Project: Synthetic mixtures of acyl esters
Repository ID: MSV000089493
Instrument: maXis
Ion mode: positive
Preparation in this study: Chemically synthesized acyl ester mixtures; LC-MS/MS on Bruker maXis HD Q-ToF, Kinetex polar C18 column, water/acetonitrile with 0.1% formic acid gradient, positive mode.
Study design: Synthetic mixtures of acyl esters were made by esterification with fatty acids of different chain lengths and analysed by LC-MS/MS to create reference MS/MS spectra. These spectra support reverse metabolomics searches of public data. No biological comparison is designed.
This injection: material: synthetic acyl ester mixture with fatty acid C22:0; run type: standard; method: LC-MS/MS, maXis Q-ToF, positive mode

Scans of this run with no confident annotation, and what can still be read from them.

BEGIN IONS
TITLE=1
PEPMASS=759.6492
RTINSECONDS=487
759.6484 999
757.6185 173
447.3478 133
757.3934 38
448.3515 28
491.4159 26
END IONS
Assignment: Best ion formula, uncertain: C48H87O6+.

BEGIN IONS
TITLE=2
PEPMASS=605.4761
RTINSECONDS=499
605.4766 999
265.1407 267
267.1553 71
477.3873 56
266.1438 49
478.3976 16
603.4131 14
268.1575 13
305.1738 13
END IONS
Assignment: Best ion formula, uncertain: C35H66NaO6+.
Peak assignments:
265.1407 C13H22NaO4+
267.1553 C13H24NaO4+
605.4766 C35H66NaO6+ (precursor)

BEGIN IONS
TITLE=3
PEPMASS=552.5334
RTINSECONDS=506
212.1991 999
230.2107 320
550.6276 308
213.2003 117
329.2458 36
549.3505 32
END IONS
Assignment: Best ion formula, uncertain: C35H70NO3+. This scan alone may not settle the call.

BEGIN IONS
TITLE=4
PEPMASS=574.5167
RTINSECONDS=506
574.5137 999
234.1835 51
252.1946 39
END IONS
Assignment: Best ion formula, uncertain: C35H69NNaO3+. Likely class: Fatty Acyls. Another ion of the same compound would help confirm this. Estimated probability 0.72.
Peak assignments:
234.1835 C13H25NNaO+
252.1946 C15H26NO2+
574.5137 C35H69NNaO3+ (precursor)

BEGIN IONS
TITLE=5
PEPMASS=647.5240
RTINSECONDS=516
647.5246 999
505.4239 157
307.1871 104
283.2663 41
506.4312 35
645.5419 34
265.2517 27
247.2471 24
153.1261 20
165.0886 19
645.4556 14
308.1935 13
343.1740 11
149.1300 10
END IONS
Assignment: Best ion formula, uncertain: C38H72NaO6+. This scan alone may not settle the call. Estimated probability 0.50.
Peak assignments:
153.1261 C10H17O+
165.0886 C8H14NaO2+
265.2517 C18H33O+
307.1871 C16H28NaO4+
647.5246 C38H72NaO6+ (precursor)

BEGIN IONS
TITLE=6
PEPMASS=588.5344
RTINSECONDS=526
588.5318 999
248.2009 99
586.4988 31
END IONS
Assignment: Best ion formula, uncertain: C36H71NNaO3+. Another ion of the same compound would help confirm this. Estimated probability 0.87.
Peak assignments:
248.2009 C16H26NO+
588.5318 C36H71NNaO3+ (precursor)

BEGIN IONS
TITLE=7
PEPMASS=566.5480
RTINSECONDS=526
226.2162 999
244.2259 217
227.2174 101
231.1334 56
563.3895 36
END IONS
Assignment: Best ion formula, uncertain: C36H72NO3+. This scan alone may not settle the call. Estimated probability 0.74.
Peak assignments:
226.2162 C14H28NO+
244.2259 C14H30NO2+

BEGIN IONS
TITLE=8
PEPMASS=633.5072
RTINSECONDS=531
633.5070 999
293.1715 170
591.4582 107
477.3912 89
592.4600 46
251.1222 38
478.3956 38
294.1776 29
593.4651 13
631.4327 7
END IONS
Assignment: Best ion formula, uncertain: C37H70NaO6+. This scan alone may not settle the call. Estimated probability 0.84.
Peak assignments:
293.1715 C15H26NaO4+
591.4582 C34H64NaO6+ (loss of C3H6)
633.5070 C37H70NaO6+ (precursor)

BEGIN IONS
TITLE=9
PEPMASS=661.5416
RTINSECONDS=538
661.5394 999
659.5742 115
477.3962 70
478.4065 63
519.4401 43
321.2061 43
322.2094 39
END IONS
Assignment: Best ion formula, uncertain: C39H74NaO6+. This scan alone may not settle the call.

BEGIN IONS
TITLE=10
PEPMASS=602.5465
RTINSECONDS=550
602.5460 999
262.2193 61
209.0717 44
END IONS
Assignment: Best ion formula, uncertain: C37H73NNaO3+. Another ion of the same compound would help confirm this.

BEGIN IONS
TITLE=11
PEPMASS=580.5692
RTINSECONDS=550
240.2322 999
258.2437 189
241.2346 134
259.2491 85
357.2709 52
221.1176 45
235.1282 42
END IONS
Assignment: Best ion formula, uncertain: C37H74NO3+. This scan alone may not settle the call. Estimated probability 0.66.
Peak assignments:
240.2322 C15H30NO+

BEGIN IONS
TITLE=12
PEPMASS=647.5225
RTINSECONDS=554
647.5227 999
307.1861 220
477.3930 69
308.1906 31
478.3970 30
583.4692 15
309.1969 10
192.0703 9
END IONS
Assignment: Best ion formula, uncertain: C38H72NaO6+.
Peak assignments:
307.1861 C16H28NaO4+
477.3930 C30H53O4+
647.5227 C38H72NaO6+ (precursor)

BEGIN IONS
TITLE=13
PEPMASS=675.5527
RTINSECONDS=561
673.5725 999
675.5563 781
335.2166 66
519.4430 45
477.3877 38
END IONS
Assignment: Likely inorganic or metal-containing ion. Estimated probability 0.65.

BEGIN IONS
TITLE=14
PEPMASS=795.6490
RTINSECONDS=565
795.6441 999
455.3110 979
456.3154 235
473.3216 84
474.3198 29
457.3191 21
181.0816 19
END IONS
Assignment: Best ion formula, uncertain: C49H88NaO6+.
Peak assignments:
455.3110 C27H44NaO4+
473.3216 C27H46NaO5+
795.6441 C49H88NaO6+ (precursor)

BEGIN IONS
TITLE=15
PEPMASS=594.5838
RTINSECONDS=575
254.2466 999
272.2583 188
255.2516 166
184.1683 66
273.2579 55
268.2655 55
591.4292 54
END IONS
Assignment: Tentatively the lipid Cer 38:0;O3 (C38H77NO4, [M+H-H2O]+). Estimated probability 0.56.
Peak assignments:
184.1683 C11H22NO+
254.2466 C16H32NO+
272.2583 C16H34NO2+
273.2579 C20H33+

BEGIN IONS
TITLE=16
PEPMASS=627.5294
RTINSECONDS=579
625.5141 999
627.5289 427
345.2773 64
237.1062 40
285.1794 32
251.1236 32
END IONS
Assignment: Best ion formula, uncertain: C39H72NaO4+. This scan alone may not settle the call.

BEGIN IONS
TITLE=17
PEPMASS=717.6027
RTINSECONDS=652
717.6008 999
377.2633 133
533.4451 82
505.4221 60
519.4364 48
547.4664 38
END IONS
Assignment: Best ion formula, uncertain: C43H82NaO6+. This scan alone may not settle the call.

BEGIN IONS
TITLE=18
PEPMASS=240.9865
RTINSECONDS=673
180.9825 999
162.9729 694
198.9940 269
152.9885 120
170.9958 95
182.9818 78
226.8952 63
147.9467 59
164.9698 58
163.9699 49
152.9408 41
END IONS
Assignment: Likely inorganic or metal-containing ion. Estimated probability 0.80.

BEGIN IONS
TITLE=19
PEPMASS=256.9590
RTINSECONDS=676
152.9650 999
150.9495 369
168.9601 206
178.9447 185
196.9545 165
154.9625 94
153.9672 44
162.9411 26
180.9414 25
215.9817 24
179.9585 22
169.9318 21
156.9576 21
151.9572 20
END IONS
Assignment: Likely inorganic or metal-containing ion. Estimated probability 0.80.

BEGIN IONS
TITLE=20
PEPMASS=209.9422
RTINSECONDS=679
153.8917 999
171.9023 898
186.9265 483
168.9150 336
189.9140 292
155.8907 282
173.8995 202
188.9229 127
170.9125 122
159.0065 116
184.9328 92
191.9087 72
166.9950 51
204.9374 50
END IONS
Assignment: Likely inorganic or metal-containing ion. Estimated probability 0.80.

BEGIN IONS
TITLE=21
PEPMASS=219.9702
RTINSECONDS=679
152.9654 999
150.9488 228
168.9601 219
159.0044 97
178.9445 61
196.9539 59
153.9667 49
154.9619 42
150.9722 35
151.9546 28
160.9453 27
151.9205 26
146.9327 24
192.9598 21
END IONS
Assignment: Likely inorganic or metal-containing ion. Estimated probability 0.80.

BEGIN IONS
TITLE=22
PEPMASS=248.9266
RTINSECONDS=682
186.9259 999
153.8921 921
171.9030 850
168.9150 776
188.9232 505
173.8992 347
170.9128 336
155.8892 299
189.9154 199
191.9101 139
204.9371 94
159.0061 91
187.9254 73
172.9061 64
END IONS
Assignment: Likely inorganic or metal-containing ion. Estimated probability 0.80.

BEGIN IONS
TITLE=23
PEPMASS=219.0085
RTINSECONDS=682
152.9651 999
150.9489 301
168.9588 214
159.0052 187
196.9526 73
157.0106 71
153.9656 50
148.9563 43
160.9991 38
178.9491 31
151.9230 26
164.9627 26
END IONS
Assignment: Likely inorganic or metal-containing ion. Estimated probability 0.80.

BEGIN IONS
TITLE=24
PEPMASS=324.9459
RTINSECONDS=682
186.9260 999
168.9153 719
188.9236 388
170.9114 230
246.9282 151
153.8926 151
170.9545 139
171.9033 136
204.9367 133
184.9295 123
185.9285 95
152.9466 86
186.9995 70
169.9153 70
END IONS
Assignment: Likely inorganic or metal-containing ion. Estimated probability 0.80.

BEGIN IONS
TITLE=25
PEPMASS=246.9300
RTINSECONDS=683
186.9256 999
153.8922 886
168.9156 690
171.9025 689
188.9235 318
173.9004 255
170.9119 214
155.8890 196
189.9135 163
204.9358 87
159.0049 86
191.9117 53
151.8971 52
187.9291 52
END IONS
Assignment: Likely inorganic or metal-containing ion. Estimated probability 0.80.

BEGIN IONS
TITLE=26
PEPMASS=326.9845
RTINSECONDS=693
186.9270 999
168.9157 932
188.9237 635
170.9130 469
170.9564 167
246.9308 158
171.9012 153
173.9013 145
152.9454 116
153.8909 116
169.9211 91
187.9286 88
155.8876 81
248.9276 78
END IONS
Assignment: Likely inorganic or metal-containing ion. Estimated probability 0.80.

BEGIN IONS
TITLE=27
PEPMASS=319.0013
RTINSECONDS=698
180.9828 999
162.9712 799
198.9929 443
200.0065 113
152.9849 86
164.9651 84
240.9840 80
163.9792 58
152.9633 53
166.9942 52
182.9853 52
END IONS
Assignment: Likely inorganic or metal-containing ion. Estimated probability 0.80.

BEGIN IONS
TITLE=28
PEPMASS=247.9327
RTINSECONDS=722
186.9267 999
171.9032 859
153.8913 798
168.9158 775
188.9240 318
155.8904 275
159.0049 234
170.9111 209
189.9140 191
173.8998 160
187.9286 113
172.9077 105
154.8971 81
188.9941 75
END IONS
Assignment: Likely inorganic or metal-containing ion. Estimated probability 0.80.

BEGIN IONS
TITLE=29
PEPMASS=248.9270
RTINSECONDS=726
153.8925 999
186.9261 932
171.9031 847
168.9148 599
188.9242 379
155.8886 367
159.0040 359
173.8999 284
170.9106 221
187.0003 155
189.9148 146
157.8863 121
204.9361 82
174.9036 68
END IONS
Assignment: Likely inorganic or metal-containing ion. Estimated probability 0.80.
